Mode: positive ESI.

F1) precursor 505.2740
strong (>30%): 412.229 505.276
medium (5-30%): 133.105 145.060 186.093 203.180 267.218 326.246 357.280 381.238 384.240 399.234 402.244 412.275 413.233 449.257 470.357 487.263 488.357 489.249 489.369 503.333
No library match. Formula candidates: C27H41N2O5S+ (67% of fragment height). Low-mass fragments fit 145.060 C5H9N2O3+. Retention 7.0 min.

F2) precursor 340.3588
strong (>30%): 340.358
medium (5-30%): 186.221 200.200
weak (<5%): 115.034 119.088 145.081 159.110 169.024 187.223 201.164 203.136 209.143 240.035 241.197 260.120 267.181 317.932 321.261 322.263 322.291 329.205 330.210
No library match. Formula: undetermined. Retention 7.0 min.

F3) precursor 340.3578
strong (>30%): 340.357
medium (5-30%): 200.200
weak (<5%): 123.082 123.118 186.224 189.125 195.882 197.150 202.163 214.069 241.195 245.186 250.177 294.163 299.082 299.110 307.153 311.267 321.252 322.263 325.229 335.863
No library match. Formula: undetermined. Low-mass fragments fit 123.118 C9H15+. Retention 7.0 min.

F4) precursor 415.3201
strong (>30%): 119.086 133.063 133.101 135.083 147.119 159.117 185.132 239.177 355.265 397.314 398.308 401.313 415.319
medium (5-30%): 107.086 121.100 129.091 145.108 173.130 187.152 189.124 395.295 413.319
Ion formula C27H43O3+; adduct and structure open. Retention 7.1 min.

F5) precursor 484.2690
strong (>30%): 299.259 [C18H35O3+]
medium (5-30%): 81.072 88.043 90.056 [C3H8NO2+] 106.051 [C3H8NO3+] 133.101 [C10H13+] 149.097 [C10H13O+] 155.012 [C3H8O5P+] 177.171 215.180 [C16H23+] 279.231 300.263 311.255 312.252 379.224 [C18H36O6P+] 464.309 466.256 [C21H41NO8P+] 482.321 482.382 484.270 [C21H43NO9P+ precursor]
weak (<5%): 109.104 448.320
Tentatively the lipid LPS 15:0 (C21H42NO9P, [M+H]+). A better scan would help confirm this. Retention 7.1 min.

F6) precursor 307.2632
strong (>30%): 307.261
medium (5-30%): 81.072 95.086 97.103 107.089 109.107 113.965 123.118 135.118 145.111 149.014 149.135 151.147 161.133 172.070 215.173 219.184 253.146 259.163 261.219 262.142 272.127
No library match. Formula: undetermined. Low-mass fragments fit 161.133 C12H17+, 135.118 C10H15+, 95.086 C7H11+. Retention 7.0 min.

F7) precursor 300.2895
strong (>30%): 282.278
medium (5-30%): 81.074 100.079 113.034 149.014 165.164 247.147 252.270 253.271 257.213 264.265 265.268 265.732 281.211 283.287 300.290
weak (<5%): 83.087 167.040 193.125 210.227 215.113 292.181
Ion C18H38NO2+, likely [M+H]+ of C18H37NO2; structure open. Retention 7.0 min.

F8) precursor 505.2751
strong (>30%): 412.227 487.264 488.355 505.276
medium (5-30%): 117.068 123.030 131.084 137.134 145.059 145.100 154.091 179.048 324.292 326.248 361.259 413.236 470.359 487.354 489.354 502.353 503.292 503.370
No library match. Formula: undetermined. Low-mass fragments fit 137.134 C10H17+. Retention 7.1 min.

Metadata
Source: Mus musculus
MS platform: maXis
Preparation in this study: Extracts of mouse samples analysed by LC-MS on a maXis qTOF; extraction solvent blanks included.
Model: STAM
Genotype: wild type
Study: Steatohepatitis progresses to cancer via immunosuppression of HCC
Tags: HCC, NAFLD, NASH
